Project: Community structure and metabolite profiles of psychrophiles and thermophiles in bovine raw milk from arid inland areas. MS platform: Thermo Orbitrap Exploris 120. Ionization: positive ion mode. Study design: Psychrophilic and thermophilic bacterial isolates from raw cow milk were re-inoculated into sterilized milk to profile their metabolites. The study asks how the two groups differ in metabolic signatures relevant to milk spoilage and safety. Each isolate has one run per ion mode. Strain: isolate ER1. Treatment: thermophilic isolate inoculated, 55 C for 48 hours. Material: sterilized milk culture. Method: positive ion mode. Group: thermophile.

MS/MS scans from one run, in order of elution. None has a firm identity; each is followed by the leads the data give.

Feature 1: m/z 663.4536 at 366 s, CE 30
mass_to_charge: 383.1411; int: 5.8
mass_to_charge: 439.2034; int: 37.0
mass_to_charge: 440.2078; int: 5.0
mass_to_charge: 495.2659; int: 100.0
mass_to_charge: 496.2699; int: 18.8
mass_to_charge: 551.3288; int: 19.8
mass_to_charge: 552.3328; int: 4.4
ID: Likely Tris(2,4-di-tert-butylphenyl)phosphate, CC(C)(C)c1ccc(OP(=O)(Oc2ccc(C(C)(C)C)cc2C(C)(C)C)Oc2ccc(C(C)(C)C)cc2C(C)(C)C)c(C(C)(C)C)c1 (C42H63O4P, [M+H]+). Likely class: Organic phosphoric acids and derivatives. (p = 0.83).
Possible structures for C42H63O4P [M+H]+ (probability): Tris(2,4-di-tert-butylphenyl)phosphate, CC(C)(C)c1ccc(OP(=O)(Oc2ccc(C(C)(C)C)cc2C(C)(C)C)Oc2ccc(C(C)(C)C)cc2C(C)(C)C)c(C(C)(C)C)c1 83%; not listed 17%
Peak assignments: 383.1411 C22H24O4P+; 439.2034 C26H32O4P+; 495.2659 C30H40O4P+; 551.3288 C34H48O4P+

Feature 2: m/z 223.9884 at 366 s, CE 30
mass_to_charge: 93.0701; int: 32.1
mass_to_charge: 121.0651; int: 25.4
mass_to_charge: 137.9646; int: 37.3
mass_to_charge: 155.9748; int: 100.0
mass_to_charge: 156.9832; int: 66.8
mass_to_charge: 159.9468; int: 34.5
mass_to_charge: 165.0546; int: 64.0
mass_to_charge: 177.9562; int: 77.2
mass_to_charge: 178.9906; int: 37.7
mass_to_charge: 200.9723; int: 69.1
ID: Reads as inorganic or metal-containing ion. (p = 0.80)

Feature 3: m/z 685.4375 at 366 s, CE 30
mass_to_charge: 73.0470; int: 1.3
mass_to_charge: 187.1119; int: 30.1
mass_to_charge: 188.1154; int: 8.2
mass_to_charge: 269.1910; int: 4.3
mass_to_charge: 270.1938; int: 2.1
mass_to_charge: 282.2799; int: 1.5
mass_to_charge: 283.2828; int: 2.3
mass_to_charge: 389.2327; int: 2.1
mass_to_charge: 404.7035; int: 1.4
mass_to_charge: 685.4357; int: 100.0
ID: Reads as siloxane background ion. This scan alone may not settle the call. (p = 0.93)

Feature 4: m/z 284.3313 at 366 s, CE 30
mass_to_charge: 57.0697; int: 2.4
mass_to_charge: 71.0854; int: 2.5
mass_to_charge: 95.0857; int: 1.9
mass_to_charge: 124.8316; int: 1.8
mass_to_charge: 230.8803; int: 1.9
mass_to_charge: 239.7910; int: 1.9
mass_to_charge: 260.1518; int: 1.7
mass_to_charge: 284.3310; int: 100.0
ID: Tentative composition C19H42N+.

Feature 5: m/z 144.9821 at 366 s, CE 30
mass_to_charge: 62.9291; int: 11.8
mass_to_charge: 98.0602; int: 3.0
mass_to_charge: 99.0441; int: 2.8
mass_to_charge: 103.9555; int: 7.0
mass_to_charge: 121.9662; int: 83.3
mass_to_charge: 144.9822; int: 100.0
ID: Reads as inorganic or metal-containing ion. (p = 0.80)

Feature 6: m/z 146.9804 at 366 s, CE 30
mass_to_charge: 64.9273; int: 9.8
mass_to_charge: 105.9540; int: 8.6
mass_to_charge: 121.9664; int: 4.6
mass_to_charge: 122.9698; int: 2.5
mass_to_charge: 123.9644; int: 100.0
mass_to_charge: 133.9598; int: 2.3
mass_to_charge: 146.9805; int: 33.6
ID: Reads as magnesium adduct ion (MgC2H4N2O2Cl+). (p = 0.69)

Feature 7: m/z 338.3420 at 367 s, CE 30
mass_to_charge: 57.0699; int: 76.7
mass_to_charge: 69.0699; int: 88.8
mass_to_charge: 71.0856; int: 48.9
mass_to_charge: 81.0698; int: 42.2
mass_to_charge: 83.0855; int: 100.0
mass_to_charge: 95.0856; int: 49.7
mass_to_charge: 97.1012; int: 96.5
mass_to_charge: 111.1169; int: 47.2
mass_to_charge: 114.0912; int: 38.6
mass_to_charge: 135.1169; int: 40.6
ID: Likely formula C22H43NO ([M+H]+, ion C22H44NO+). Likely class: Fatty Acyls. (p = 0.94).
Peak assignments: 57.0699 C4H9+; 69.0699 C5H9+; 71.0856 C5H11+; 81.0698 C6H9+; 83.0855 C6H11+; 95.0856 C7H11+; 97.1012 C7H13+; 111.1169 C8H15+; 114.0912 C6H12NO+; 135.1169 C10H15+

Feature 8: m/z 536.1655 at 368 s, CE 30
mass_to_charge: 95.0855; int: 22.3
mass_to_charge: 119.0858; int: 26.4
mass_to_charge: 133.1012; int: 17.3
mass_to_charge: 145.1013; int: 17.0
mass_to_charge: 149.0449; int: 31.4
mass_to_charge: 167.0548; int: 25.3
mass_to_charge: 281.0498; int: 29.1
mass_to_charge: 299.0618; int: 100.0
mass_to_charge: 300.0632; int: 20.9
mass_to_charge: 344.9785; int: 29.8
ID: Fragments with one fitting formula: 149.0449 C5H9O5+, 145.1013 C11H13+, 133.1012 C10H13+, 119.0858 C9H11+, 95.0855 C7H11+. No confident formula. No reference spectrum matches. The spectrum may be mixed.

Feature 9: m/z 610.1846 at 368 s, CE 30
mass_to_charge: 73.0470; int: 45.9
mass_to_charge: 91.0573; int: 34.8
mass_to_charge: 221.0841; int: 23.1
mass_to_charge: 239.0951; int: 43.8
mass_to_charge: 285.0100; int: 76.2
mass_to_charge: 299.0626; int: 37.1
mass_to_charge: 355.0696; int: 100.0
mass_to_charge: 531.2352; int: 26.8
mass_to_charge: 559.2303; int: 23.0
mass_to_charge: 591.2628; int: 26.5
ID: Reads as siloxane background ion. (p = 0.95)

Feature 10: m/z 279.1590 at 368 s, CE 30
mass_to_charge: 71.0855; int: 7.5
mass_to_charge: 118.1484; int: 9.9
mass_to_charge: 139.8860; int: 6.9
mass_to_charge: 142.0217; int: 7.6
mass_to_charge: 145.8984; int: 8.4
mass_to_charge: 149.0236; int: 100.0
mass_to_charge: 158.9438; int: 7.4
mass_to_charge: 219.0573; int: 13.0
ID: Likely formula C16H22O4 ([M+H]+, ion C16H23O4+). Likely class: Benzene and substituted derivatives. (p = 0.74).
Possible structures for C16H22O4 [M+H]+ (probability): Octyl hydrogen phthalate, CCCCCCCCOC(=O)c1ccccc1C(=O)O 30%; MEHP, CCCCC(CC)COC(=O)c1ccccc1C(=O)O 7%; Dibutyl phthalate, CCCCOC(=O)c1ccccc1C(=O)OCCCC 6%; Diisobutyl phthalate, CC(C)COC(=O)c1ccccc1C(=O)OCC(C)C 6%; 2-Methyl butyl propyl phthalate, CCCOC(=O)c1ccccc1C(=O)OCC(C)CC 4%; not listed 47%
Peak assignments: 71.0855 C5H11+; 149.0236 C8H5O3+

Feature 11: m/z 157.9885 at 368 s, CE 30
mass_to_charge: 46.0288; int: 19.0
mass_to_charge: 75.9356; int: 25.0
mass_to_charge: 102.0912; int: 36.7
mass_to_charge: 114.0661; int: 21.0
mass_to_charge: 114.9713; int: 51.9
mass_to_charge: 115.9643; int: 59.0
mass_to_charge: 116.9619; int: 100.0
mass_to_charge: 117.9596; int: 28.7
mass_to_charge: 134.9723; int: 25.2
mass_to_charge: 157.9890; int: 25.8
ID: Reads as inorganic or metal-containing ion. (p = 0.80)

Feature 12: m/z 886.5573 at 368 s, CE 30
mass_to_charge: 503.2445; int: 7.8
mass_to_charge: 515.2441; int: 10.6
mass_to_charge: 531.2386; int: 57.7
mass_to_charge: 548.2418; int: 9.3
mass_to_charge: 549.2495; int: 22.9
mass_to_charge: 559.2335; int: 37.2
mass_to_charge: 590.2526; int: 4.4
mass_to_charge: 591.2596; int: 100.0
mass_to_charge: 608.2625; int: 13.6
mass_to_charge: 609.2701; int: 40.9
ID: [M+H]+ of C55H72N4O6; a weak lead is Pheophytin-b, C=Cc1c(C)c2cc3nc(c4c5[nH]c(cc6nc(cc1[nH]2)C(C=O)=C6CC)c(C)c5C(=O)C4C(=O)OC)C(CCC(=O)OCC=C(C)CCCC(C)CCCC(C)CCCC(C)C)C3C or something close to it. Likely class: Tetrapyrroles and derivatives. The selected precursor is its M+1 isotope peak. (p = 0.58)

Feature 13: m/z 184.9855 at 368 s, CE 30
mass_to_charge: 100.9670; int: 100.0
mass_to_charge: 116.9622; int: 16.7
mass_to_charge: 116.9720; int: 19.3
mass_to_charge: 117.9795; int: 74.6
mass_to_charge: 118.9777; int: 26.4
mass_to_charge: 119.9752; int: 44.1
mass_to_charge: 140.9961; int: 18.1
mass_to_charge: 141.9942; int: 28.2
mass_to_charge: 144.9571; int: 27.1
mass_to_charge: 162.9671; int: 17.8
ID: Reads as inorganic or metal-containing ion. (p = 0.80)

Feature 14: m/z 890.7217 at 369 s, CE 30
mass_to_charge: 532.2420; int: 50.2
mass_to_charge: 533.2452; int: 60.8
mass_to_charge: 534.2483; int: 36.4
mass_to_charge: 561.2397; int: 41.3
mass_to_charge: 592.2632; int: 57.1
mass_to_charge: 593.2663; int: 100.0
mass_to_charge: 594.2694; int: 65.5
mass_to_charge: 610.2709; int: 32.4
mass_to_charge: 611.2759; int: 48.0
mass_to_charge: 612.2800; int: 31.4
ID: No confident formula. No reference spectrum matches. The spectrum may be mixed.

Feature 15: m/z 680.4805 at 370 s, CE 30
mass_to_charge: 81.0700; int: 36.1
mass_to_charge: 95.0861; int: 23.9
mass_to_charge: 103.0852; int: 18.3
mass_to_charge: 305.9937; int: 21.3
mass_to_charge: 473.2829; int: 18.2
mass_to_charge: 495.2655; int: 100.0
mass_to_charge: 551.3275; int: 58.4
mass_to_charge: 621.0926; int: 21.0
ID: [M+NH4]+ of C42H63O4P; best candidate, uncertain: Tris(2,4-di-tert-butylphenyl)phosphate, CC(C)(C)c1ccc(OP(=O)(Oc2ccc(C(C)(C)C)cc2C(C)(C)C)Oc2ccc(C(C)(C)C)cc2C(C)(C)C)c(C(C)(C)C)c1. (p = 0.57).
Possible structures for C42H63O4P [M+NH4]+ (probability): Tris(2,4-di-tert-butylphenyl)phosphate, CC(C)(C)c1ccc(OP(=O)(Oc2ccc(C(C)(C)C)cc2C(C)(C)C)Oc2ccc(C(C)(C)C)cc2C(C)(C)C)c(C(C)(C)C)c1 57%; not listed 43%
Peak assignments: 81.0700 C6H9+; 95.0861 C7H11+; 473.2829 C28H42O4P+; 495.2655 C30H40O4P+; 551.3275 C34H48O4P+

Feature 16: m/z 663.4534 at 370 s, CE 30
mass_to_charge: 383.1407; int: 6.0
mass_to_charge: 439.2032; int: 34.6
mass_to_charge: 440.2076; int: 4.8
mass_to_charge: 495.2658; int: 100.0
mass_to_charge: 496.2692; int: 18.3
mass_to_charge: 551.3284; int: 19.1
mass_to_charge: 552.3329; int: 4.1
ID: Likely Tris(2,4-di-tert-butylphenyl)phosphate, CC(C)(C)c1ccc(OP(=O)(Oc2ccc(C(C)(C)C)cc2C(C)(C)C)Oc2ccc(C(C)(C)C)cc2C(C)(C)C)c(C(C)(C)C)c1 (C42H63O4P, [M+H]+). Likely class: Organic phosphoric acids and derivatives. (p = 0.83).
Possible structures for C42H63O4P [M+H]+ (probability): Tris(2,4-di-tert-butylphenyl)phosphate, CC(C)(C)c1ccc(OP(=O)(Oc2ccc(C(C)(C)C)cc2C(C)(C)C)Oc2ccc(C(C)(C)C)cc2C(C)(C)C)c(C(C)(C)C)c1 83%; not listed 17%
Peak assignments: 383.1407 C22H24O4P+; 439.2032 C26H32O4P+; 495.2658 C30H40O4P+; 551.3284 C34H48O4P+

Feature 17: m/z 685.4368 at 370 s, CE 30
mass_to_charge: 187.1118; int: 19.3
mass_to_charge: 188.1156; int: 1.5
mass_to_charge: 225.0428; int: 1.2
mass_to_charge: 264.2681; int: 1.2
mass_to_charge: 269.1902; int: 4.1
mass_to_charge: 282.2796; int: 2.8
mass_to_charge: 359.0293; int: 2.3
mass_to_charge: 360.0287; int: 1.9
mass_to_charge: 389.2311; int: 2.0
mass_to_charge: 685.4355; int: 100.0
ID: Reads as siloxane background ion. This scan alone may not settle the call. (p = 0.93)

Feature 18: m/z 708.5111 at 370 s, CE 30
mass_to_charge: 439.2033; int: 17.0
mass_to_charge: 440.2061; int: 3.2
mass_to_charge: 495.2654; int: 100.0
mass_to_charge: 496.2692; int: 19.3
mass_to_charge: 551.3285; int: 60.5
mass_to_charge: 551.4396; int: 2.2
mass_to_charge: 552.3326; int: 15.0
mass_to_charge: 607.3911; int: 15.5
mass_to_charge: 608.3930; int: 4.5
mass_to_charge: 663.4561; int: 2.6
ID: Candidate ion formulas, none certain: C44H71NO4P+ 0.35. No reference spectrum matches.

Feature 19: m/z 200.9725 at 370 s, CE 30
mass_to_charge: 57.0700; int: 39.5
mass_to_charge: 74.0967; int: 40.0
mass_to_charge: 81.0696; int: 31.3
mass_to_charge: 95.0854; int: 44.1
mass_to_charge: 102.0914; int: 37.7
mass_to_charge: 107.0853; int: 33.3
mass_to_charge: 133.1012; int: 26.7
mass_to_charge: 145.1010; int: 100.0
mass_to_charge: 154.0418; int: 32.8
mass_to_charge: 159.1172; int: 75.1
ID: No confident formula. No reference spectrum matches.

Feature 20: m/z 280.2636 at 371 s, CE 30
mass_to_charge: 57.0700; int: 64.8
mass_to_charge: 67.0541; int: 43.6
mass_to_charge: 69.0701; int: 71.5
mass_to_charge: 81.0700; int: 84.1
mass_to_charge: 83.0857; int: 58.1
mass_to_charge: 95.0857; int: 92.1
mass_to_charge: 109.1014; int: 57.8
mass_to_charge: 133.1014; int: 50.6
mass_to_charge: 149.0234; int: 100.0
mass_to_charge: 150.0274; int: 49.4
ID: Composition C18H34NO+; not identified further. (p = 0.96).
Peak assignments: 57.0700 C4H9+; 67.0541 C5H7+; 69.0701 C5H9+; 81.0700 C6H9+; 83.0857 C6H11+; 95.0857 C7H11+; 109.1014 C8H13+; 133.1014 C10H13+

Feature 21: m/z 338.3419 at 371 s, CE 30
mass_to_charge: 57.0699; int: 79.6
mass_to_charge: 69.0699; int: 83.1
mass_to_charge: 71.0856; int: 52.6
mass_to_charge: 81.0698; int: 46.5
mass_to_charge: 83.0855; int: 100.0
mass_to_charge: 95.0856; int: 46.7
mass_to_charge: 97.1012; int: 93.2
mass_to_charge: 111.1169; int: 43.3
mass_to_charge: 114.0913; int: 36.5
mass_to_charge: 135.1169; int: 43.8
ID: Likely formula C22H43NO ([M+H]+, ion C22H44NO+). Likely class: Fatty Acyls. (p = 0.95).
Peak assignments: 57.0699 C4H9+; 69.0699 C5H9+; 71.0856 C5H11+; 81.0698 C6H9+; 83.0855 C6H11+; 95.0856 C7H11+; 97.1012 C7H13+; 111.1169 C8H15+; 114.0913 C6H12NO+; 135.1169 C10H15+

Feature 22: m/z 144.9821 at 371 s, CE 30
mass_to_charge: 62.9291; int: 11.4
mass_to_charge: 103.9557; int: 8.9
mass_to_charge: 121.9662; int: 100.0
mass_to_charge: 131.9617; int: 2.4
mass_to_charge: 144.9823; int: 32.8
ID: Reads as inorganic or metal-containing ion. (p = 0.80)

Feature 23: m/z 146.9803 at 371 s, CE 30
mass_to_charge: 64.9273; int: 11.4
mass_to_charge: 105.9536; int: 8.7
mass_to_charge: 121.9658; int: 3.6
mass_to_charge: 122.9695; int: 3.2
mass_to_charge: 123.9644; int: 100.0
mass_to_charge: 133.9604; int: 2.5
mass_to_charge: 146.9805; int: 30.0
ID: Reads as magnesium adduct ion (MgC2H4N2O2Cl+). (p = 0.69)

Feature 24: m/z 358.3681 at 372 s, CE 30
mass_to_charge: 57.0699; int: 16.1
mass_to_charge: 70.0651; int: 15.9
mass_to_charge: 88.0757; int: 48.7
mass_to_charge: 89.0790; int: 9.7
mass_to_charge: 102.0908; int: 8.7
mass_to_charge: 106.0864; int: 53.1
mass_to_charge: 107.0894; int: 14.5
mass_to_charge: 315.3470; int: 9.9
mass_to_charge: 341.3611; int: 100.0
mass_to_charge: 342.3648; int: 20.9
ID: Composition C22H48NO2+; not identified further. Some main peaks are unassigned, so the spectrum may be mixed.

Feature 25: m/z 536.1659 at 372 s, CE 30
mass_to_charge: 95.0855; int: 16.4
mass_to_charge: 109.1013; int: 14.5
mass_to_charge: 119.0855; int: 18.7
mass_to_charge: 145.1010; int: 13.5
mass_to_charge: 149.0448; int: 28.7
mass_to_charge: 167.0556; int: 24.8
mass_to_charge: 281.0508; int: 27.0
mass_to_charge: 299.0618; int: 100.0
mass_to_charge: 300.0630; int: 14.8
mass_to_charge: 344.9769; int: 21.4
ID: Fragments with one fitting formula: 149.0448 C5H9O5+, 145.1010 C11H13+, 119.0855 C9H11+, 109.1013 C8H13+, 95.0855 C7H11+. No confident formula. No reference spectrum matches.

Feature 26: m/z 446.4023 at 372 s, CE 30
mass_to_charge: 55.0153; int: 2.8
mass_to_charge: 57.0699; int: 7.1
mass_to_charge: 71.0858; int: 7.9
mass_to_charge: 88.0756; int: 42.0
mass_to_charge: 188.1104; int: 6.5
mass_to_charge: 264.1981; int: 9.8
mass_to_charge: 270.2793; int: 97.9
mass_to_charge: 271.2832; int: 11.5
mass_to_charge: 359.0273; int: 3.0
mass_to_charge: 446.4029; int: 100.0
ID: Fragments with one fitting formula: 88.0756 C4H10NO+, 71.0858 C5H11+, 57.0699 C4H9+. Candidate ion formulas, none certain: C26H56NO2S+ 0.41. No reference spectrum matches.

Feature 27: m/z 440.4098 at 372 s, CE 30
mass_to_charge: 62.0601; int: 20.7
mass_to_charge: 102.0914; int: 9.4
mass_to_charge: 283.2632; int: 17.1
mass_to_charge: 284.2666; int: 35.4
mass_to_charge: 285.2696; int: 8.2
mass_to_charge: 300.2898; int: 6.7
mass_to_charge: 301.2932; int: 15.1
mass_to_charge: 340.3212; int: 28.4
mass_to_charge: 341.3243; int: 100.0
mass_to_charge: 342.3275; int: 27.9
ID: Tentative composition C27H54NO3+. Some main peaks are unassigned, so the spectrum may be mixed.

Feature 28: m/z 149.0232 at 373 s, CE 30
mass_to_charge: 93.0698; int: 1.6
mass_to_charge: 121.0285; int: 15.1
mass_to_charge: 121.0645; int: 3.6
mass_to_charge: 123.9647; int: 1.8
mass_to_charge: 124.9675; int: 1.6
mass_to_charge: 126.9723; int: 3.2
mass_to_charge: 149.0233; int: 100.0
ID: Tentative composition C8H5O3+. (p = 0.89).
Peak assignments: 121.0285 C7H5O2+ (loss of CO); 149.0233 C8H5O3+ precursor

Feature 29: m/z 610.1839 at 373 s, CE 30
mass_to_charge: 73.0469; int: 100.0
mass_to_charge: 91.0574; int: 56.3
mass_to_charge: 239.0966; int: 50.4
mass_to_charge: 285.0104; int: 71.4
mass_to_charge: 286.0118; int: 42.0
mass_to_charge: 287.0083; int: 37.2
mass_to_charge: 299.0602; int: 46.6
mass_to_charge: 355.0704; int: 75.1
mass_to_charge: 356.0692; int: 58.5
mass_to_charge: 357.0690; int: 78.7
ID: Reads as siloxane background ion. (p = 0.95)

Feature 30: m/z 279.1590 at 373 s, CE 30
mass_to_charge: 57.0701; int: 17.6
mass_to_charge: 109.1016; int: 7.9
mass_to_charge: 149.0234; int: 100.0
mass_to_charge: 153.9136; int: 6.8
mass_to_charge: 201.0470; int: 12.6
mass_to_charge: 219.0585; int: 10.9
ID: Likely Dibutyl phthalate, CCCCOC(=O)c1ccccc1C(=O)OCCCC or a close isomer (C16H22O4, [M+H]+). Likely class: Benzene and substituted derivatives. (p = 0.81).
Possible structures for C16H22O4 [M+H]+ (probability): Dibutyl phthalate, CCCCOC(=O)c1ccccc1C(=O)OCCCC 81%; Diisobutyl phthalate, CC(C)COC(=O)c1ccccc1C(=O)OCC(C)C 6%; not listed 13%
Peak assignments: 57.0701 C4H9+; 109.1016 C8H13+; 149.0234 C8H5O3+

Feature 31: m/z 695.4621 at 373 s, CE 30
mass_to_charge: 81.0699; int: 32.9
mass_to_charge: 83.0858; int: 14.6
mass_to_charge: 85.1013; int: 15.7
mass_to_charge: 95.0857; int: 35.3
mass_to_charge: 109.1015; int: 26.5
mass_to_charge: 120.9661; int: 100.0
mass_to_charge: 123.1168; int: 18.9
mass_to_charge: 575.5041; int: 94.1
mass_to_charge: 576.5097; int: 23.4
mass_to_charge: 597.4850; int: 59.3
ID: Composition C37H69NaO8P+; not identified further. Likely class: Glycerophospholipids. (p = 0.97).
Peak assignments: 81.0699 C6H9+; 83.0858 C6H11+; 85.1013 C6H13+; 95.0857 C7H11+; 109.1015 C8H13+; 123.1168 C9H15+; 597.4850 C37H66NaO4+ (loss of H3PO4)

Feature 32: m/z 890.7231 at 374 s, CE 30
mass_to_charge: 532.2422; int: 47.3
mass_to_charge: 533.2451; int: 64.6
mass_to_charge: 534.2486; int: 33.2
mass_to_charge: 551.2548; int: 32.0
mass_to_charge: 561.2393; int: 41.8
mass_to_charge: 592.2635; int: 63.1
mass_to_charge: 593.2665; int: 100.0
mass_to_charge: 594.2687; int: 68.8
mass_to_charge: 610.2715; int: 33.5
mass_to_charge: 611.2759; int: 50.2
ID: No confident formula. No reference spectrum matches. The spectrum may be mixed.

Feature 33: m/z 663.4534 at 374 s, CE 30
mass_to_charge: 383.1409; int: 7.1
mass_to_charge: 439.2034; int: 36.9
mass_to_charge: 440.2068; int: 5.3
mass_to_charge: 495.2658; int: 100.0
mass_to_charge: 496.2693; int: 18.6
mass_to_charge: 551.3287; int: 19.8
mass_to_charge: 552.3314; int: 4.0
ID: Likely Tris(2,4-di-tert-butylphenyl)phosphate, CC(C)(C)c1ccc(OP(=O)(Oc2ccc(C(C)(C)C)cc2C(C)(C)C)Oc2ccc(C(C)(C)C)cc2C(C)(C)C)c(C(C)(C)C)c1 (C42H63O4P, [M+H]+). Likely class: Organic phosphoric acids and derivatives. (p = 0.83).
Possible structures for C42H63O4P [M+H]+ (probability): Tris(2,4-di-tert-butylphenyl)phosphate, CC(C)(C)c1ccc(OP(=O)(Oc2ccc(C(C)(C)C)cc2C(C)(C)C)Oc2ccc(C(C)(C)C)cc2C(C)(C)C)c(C(C)(C)C)c1 83%; not listed 17%
Peak assignments: 383.1409 C22H24O4P+; 439.2034 C26H32O4P+; 495.2658 C30H40O4P+; 551.3287 C34H48O4P+

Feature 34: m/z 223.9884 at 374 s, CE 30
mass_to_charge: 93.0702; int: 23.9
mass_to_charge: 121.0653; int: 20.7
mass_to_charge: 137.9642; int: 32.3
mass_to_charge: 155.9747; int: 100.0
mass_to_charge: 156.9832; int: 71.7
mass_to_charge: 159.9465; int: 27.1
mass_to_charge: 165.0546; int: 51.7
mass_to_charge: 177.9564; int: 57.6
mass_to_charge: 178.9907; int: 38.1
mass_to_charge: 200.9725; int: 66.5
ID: Reads as inorganic or metal-containing ion. (p = 0.80)
